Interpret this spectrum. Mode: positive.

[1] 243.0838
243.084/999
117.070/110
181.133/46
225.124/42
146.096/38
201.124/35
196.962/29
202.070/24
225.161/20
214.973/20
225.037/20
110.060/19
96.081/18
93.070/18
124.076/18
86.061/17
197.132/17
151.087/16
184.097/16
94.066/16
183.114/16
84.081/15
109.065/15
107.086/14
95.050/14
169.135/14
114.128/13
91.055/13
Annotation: Small ions: 124.076 C7H10NO+, 117.070 C9H9+, 110.060 C6H8NO+, 94.066 C6H8N+, 93.070 C7H9+, 91.055 C7H7+. It comes off at 1.0 min.

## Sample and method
Source given for the study: environmental samples
Acquired on: Q Exactive
Study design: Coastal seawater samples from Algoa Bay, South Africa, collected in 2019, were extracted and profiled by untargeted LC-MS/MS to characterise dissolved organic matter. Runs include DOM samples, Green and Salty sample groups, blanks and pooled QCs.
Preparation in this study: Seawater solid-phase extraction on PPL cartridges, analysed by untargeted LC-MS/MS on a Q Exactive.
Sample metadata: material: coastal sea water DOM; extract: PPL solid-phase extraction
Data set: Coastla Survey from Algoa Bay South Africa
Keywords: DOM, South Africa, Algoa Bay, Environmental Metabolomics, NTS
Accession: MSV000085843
